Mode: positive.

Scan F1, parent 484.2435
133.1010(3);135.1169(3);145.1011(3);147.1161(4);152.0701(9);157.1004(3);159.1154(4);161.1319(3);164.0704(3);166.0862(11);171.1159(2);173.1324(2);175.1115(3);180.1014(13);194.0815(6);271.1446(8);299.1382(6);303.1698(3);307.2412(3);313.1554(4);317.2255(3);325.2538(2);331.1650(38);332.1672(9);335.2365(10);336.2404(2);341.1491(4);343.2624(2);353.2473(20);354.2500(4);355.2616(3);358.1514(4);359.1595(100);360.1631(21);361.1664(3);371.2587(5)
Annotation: Best ion formula, uncertain: C26H34N3O6+. Eluted at 4.6 min.
Peak assignments: 147.1161 C11H15+; 152.0701 C8H10NO2+; 166.0862 C9H12NO2+; 180.1014 C10H14NO2+; 194.0815 C10H12NO3+; 299.1382 C17H19N2O3+; 331.1650 C18H23N2O4+; 335.2365 C24H31O+; 341.1491 C19H21N2O4+; 353.2473 C24H33O2+; 359.1595 C19H23N2O5+

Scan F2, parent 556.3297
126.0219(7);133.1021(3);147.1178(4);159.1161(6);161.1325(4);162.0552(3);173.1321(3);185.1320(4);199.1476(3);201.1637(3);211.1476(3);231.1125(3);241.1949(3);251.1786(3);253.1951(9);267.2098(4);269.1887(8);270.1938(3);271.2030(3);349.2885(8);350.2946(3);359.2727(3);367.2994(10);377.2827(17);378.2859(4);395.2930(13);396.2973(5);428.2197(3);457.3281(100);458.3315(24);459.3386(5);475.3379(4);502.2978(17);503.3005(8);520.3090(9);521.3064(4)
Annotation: Composition C29H50NO7S+; not identified further. Eluted at 4.8 min.

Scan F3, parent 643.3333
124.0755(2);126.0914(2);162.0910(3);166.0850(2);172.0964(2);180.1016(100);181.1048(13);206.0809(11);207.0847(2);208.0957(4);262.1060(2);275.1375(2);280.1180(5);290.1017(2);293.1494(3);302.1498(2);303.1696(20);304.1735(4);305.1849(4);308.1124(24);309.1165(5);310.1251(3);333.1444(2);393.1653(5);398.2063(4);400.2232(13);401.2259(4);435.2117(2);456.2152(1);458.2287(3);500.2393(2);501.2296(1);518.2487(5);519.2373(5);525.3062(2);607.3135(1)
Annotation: C33H47N4O9+; most likely C33H46N4O9 as [M+H]+. No structure assigned. A better scan would help confirm this. Eluted at 4.8 min.
Peak assignments: 180.1016 C10H14NO2+; 206.0809 C11H12NO3+; 280.1180 C14H18NO5+; 303.1696 C17H23N2O3+; 305.1849 C17H25N2O3+; 308.1124 C15H18NO6+; 393.1653 C19H25N2O7+; 398.2063 C22H28N3O4+; 400.2232 C22H30N3O4+; 518.2487 C26H36N3O8+; 519.2373 C31H35O7+

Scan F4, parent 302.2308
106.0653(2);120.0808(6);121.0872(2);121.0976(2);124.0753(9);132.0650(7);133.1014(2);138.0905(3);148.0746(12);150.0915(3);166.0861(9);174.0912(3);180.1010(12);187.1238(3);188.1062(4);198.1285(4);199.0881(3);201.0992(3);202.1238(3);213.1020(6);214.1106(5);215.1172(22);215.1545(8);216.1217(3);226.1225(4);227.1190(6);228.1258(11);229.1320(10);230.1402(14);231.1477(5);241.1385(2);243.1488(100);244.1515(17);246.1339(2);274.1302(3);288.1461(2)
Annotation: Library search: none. No formula scored well. By mass alone: 132.0650 C5H10NO3+. Eluted at 4.9 min.

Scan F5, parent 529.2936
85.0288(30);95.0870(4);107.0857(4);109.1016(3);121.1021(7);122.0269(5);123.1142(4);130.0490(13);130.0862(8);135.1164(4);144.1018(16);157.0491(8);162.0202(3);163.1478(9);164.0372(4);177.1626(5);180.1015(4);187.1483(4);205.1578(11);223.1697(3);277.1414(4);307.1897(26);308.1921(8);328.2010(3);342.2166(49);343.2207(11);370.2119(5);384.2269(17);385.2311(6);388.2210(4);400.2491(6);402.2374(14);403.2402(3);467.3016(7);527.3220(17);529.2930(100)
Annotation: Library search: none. No formula scored well. Neutral losses: C5H7NO3 to 400.2491. By mass alone: 163.1478 C12H19+, 157.0491 C7H9O4+, 144.1018 C7H14NO2+, 135.1164 C10H15+, 130.0862 C6H12NO2+, 130.0490 C5H8NO3+, 107.0857 C8H11+, 85.0288 C4H5O2+. Eluted at 5.1 min.

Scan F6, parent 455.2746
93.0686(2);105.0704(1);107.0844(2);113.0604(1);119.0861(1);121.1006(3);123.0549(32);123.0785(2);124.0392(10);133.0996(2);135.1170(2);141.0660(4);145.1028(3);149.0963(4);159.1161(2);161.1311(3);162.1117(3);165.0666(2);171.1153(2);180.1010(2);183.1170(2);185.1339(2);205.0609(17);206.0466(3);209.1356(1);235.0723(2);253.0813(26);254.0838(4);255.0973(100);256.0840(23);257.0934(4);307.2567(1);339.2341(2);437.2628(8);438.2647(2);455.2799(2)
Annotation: Best ion formula, uncertain: C23H39N2O7+. Eluted at 5.1 min.
Peak assignments: 123.0549 C6H7N2O+; 124.0392 C6H6NO2+; 141.0660 C6H9N2O2+; 149.0963 C10H13O+; 205.0609 C10H9N2O3+; 253.0813 C11H13N2O5+; 255.0973 C11H15N2O5+; 437.2628 C23H37N2O6+

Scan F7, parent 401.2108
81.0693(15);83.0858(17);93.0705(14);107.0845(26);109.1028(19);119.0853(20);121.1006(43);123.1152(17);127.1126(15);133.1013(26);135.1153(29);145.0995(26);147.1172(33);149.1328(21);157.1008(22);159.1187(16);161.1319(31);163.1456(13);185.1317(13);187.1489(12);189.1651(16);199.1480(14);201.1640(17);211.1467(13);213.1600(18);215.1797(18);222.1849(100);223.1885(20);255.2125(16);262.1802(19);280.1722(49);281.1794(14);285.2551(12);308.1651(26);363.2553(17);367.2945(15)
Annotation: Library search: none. No formula scored well. By mass alone: 161.1319 C12H17+, 157.1008 C12H13+, 133.1013 C10H13+, 121.1006 C9H13+, 119.0853 C9H11+, 83.0858 C6H11+, 81.0693 C6H9+. Eluted at 5.2 min.

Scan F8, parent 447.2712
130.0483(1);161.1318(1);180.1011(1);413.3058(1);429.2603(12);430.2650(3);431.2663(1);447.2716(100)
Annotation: C24H40NaO6+; most likely C24H40O6 as [M+Na]+. No structure assigned. Eluted at 5.4 min.
Peak assignments: 161.1318 C12H17+; 429.2603 C24H38NaO5+; 447.2716 C24H40NaO6+ precursor

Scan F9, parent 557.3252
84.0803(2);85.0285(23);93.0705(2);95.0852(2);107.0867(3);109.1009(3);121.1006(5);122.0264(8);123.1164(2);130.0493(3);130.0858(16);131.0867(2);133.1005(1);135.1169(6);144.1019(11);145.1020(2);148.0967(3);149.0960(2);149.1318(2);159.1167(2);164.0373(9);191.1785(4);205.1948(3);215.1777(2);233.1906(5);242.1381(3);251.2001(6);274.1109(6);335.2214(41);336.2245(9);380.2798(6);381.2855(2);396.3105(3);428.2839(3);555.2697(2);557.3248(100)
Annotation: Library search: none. Candidate ion formulas, none certain: C28H49N2O7S+ (score 0.23, explains 96%). By mass alone: 149.1318 C11H17+, 148.0967 C6H14NO3+, 144.1019 C7H14NO2+, 135.1169 C10H15+, 130.0858 C6H12NO2+, 130.0493 C5H8NO3+, 123.1164 C9H15+, 121.1006 C9H13+, 109.1009 C8H13+, 95.0852 C7H11+, 85.0285 C4H5O2+. Eluted at 5.6 min.

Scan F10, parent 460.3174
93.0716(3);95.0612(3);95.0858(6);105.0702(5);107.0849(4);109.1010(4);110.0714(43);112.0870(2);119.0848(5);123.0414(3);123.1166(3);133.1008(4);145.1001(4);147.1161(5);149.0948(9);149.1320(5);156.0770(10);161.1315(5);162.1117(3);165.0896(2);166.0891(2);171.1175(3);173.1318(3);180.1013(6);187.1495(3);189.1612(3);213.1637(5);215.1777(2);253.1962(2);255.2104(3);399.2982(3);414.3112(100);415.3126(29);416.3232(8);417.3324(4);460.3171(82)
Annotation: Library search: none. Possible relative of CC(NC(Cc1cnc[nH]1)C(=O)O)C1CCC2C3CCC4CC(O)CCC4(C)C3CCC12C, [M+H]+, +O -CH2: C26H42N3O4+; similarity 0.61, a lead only. Candidate ion formulas, none certain: C26H42N3O4+ (score 0.35, explains 76%). Neutral losses: CH2O2 to 414.3112. By mass alone: 147.1161 C11H15+, 110.0714 C5H8N3+, 95.0858 C7H11+. Possible markers: 110.0714 (histidine immonium). Eluted at 5.6 min.

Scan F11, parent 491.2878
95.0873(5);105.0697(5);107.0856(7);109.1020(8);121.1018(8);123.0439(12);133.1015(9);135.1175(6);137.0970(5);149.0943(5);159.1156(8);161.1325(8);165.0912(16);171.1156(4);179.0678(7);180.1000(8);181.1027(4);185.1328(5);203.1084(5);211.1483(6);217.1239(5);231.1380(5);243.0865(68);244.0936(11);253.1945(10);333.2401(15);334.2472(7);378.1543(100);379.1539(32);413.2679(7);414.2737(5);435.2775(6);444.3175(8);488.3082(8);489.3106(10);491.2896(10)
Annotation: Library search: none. No formula scored well. By mass alone: 165.0912 C10H13O2+, 161.1325 C12H17+, 123.0439 C7H7O2+, 107.0856 C8H11+. Eluted at 5.6 min.

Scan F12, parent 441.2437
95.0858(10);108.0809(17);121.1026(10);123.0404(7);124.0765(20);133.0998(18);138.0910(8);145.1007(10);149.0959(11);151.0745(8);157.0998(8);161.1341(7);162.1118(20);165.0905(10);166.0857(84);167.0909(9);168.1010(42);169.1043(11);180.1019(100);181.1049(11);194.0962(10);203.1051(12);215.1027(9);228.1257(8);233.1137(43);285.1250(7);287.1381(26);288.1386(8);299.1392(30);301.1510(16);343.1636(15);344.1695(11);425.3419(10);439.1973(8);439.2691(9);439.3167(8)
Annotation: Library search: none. No formula scored well. By mass alone: 162.1118 C7H16NO3+, 149.0959 C10H13O+, 145.1007 C11H13+, 138.0910 C8H12NO+, 108.0809 C7H10N+, 95.0858 C7H11+. Eluted at 5.7 min.

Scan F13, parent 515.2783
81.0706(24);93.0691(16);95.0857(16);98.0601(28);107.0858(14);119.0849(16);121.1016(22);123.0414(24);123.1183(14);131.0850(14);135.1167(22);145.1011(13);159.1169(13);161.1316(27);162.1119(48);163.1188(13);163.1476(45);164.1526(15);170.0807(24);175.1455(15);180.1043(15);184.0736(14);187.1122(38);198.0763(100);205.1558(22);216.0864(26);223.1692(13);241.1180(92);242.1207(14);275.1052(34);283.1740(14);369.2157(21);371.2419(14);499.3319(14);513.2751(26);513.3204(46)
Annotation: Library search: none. No formula scored well. By mass alone: 170.0807 C8H12NO3+, 163.1476 C12H19+, 162.1119 C7H16NO3+, 161.1316 C12H17+, 159.1169 C12H15+, 145.1011 C11H13+, 135.1167 C10H15+, 131.0850 C10H11+, 119.0849 C9H11+, 107.0858 C8H11+, 98.0601 C5H8NO+, 95.0857 C7H11+, 93.0691 C7H9+. Eluted at 5.8 min.

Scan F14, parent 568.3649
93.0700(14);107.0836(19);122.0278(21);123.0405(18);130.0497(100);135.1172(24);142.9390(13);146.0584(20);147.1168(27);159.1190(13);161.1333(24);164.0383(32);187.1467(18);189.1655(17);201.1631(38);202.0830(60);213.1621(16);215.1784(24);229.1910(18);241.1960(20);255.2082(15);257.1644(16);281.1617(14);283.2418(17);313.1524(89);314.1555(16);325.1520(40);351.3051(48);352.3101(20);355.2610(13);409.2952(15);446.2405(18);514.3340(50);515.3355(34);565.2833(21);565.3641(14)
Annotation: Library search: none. No formula scored well. Neutral losses: 3 H2O to 514.3340. By mass alone: 147.1168 C11H15+, 130.0497 C5H8NO3+, 93.0700 C7H9+. Eluted at 5.9 min.

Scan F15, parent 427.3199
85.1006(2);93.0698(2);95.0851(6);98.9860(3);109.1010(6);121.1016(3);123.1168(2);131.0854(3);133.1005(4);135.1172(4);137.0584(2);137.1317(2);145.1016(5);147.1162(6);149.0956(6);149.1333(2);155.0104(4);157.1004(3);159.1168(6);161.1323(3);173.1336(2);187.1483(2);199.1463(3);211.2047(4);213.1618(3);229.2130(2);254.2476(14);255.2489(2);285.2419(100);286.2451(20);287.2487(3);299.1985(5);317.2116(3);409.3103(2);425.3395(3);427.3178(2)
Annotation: Best ion formula, uncertain: C28H43O3+. Eluted at 5.9 min.
Peak assignments: 95.0851 C7H11+; 109.1010 C8H13+; 133.1005 C10H13+; 145.1016 C11H13+; 147.1162 C11H15+; 149.0956 C10H13O+; 159.1168 C12H15+; 285.2419 C17H33O3+; 427.3178 C28H43O3+ precursor

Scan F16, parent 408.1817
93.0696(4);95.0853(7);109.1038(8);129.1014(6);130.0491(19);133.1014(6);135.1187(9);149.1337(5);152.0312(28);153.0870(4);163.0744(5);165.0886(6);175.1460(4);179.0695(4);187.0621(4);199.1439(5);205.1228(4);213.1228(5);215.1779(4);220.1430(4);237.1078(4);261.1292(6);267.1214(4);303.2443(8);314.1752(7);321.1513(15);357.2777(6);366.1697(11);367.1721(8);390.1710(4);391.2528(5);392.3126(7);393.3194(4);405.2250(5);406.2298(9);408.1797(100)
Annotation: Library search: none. No formula scored well. Neutral losses: H2O to 390.1710, C2H2O to 366.1697. By mass alone: 133.1014 C10H13+, 130.0491 C5H8NO3+, 95.0853 C7H11+, 93.0696 C7H9+. Eluted at 6.0 min.

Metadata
Species: Mus musculus
Instrument: maXis
Preparation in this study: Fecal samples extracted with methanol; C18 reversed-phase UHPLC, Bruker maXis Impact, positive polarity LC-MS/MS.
Material: feces
Extract: methanol
Method: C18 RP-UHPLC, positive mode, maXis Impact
Project: SEED Mouse Fecal
Accession: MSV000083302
